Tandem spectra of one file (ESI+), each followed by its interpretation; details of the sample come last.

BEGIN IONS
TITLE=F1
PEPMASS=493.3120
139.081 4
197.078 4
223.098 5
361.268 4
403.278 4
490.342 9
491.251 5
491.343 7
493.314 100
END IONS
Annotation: Best ion formula, uncertain: C26H46NaO7+. This ion alone may not settle the call. tR 595 s.

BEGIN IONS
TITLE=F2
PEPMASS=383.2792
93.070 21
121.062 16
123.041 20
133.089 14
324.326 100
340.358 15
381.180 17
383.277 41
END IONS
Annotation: Best ion formula, uncertain: C22H39O5+. This ion alone may not settle the call. Some main peaks are unassigned, so the spectrum may be mixed. tR 610 s.

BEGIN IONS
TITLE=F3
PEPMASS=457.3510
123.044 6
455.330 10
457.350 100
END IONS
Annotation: Best ion formula, uncertain: C26H49O6+. A better scan would help confirm this. tR 692 s.

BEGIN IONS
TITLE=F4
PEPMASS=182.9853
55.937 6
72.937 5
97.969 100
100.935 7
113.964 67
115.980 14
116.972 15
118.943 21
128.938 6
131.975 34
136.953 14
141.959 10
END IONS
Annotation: Reads as inorganic or metal-containing ion. Confidence 0.80. tR 742 s.

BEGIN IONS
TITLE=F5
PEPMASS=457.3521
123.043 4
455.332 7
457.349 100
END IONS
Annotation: Best ion formula, uncertain: C26H49O6+. A better scan would help confirm this. tR 693 s.

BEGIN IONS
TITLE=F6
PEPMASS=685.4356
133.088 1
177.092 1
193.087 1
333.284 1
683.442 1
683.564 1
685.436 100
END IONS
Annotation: The ion is C42H63NaO4P+. This ion alone may not settle the call. tR 655 s.

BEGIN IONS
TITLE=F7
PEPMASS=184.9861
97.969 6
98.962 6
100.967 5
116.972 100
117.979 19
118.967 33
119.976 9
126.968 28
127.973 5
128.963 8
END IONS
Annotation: Reads as inorganic or metal-containing ion. Confidence 0.80. tR 732 s.

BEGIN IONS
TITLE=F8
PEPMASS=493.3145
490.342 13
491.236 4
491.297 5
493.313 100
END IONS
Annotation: Best ion formula, uncertain: C26H46NaO7+. A better scan would help confirm this. tR 698 s.

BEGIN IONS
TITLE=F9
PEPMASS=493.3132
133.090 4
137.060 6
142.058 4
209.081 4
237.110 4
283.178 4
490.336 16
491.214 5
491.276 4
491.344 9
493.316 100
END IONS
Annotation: Best ion formula, uncertain: C26H46NaO7+. This ion alone may not settle the call. tR 627 s.

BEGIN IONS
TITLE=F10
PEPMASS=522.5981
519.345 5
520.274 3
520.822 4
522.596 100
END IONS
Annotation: Best ion formula, uncertain: C36H76N+. tR 686 s.

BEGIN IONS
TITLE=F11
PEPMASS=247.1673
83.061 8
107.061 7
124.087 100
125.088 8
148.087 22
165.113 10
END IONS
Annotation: Best ion formula, uncertain: C12H19N6+. Confidence 0.74. tR 730 s.
Peaks:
  m/z 165.113 C8H13N4+ loss of C4H6N2
  m/z 148.087 C8H10N3+ loss of C4H9N3
  m/z 124.087 C6H10N3+ loss of C6H9N3
  m/z 107.061 C6H7N2+ loss of C6H12N4
  m/z 83.061 C4H7N2+ loss of C8H12N4

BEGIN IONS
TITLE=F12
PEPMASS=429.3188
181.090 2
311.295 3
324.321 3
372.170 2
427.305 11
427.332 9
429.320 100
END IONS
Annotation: Best ion formula, uncertain: C24H45O6+. A better scan would help confirm this. tR 608 s.

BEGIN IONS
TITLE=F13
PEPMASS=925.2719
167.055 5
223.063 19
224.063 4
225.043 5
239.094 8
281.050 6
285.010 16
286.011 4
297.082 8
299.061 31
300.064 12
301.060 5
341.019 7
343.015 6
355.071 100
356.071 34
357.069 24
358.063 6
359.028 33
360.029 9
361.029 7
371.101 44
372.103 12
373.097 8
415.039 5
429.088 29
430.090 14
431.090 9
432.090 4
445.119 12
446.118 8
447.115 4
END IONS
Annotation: Reads as siloxane background ion. Confidence 0.95. tR 634 s.

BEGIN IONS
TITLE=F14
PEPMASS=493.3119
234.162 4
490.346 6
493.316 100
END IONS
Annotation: Best ion formula, uncertain: C26H46NaO7+. A better scan would help confirm this. tR 699 s.

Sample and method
Instrument: maXis
Study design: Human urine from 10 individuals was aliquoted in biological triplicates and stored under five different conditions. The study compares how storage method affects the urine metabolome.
Run type: blank
Study: Urine Storage Study 5.16.22
